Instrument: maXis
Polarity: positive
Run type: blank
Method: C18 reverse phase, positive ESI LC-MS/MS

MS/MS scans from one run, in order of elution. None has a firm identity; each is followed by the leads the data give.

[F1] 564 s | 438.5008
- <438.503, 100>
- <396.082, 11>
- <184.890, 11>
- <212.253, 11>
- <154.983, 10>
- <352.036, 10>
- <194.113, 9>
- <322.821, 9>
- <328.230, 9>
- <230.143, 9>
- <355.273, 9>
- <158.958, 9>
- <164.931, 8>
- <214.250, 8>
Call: Best ion formula, uncertain: C30H64N+. This scan alone may not settle the call.

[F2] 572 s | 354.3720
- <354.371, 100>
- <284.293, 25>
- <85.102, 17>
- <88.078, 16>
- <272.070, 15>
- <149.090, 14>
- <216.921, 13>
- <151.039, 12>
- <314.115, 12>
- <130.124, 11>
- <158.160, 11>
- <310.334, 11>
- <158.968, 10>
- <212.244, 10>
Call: The ion is C23H48NO+. This scan alone may not settle the call.

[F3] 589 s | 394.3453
- <394.345, 100> C28H44N+ precursor
- <134.096, 22> C9H12N+
- <323.259, 3>
- <322.254, 3> C23H32N+ (loss of C5H12)
- <135.099, 2>
- <324.262, 2>
- <158.964, 1>
- <336.263, 1>
- <106.067, 1>
- <150.068, 1>
- <94.074, 1>
- <392.335, 1>
- <355.245, 1>
- <308.243, 1>
Call: C28H44N+; most likely C28H43N as [M+H]+. No structure assigned. This scan alone may not settle the call. Confidence 0.90.
Chance of each structure for C28H43N [M+H]+: DODPA, CC(C)(C)CC(C)(C)c1ccc(Nc2ccc(C(C)(C)CC(C)(C)C)cc2)cc1 (0.30); CCC(C)CC(C)(C)c1ccc(Nc2ccc(C(C)(C)CC(C)(C)C)cc2)cc1 (0.07); not listed (0.63)

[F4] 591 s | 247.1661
- <124.087, 100> C6H10N3+
- <148.085, 22>
- <107.058, 16>
- <165.115, 13>
- <230.133, 11>
- <149.093, 10>
- <125.091, 9>
- <107.084, 9> C8H11+
- <125.068, 9>
- <101.923, 8>
- <166.112, 8>
- <190.161, 8>
- <150.051, 8>
- <230.167, 8>
Call: The ion is C12H19N6+. This scan alone may not settle the call. Confidence 0.97.

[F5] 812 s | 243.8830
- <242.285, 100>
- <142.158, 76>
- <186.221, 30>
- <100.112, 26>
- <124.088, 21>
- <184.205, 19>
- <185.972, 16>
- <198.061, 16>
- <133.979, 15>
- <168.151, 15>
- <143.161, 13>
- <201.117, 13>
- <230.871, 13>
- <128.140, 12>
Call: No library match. No formula scored well.

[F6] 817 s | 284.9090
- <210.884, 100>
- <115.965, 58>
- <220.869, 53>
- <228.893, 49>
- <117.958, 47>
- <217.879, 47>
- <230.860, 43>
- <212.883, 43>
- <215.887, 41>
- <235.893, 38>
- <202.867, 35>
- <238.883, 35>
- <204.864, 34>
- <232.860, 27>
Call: Likely inorganic or metal-containing ion. This scan alone may not settle the call. Confidence 0.72.

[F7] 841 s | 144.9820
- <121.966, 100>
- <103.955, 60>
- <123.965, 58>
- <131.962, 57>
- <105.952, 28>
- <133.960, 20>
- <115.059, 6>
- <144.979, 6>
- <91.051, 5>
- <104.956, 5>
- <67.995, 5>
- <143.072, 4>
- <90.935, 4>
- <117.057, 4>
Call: Likely inorganic or metal-containing ion. Confidence 0.80.

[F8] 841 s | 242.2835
- <142.159, 100> C9H20N+
- <242.283, 86> C16H36N+ precursor
- <100.112, 53> C6H14N+
- <186.221, 46> C12H28N+ (loss of C4H8)
- <184.205, 27> C12H26N+ (loss of C4H10)
- <143.163, 13>
- <130.160, 13> C8H20N+
- <128.144, 5> C8H18N+
- <185.208, 4>
- <187.225, 4>
- <124.086, 3>
- <131.160, 3>
- <101.114, 3>
- <188.226, 3>
Call: [M]+ of C16H36N, probably Tetrabutylammonium, CCCC[N+](CCCC)(CCCC)CCCC. Class: Organonitrogen compounds. Confidence 0.81.
Chance of each structure for C16H36N [M]+: Tetrabutylammonium, CCCC[N+](CCCC)(CCCC)CCCC (0.81); not listed (0.19)
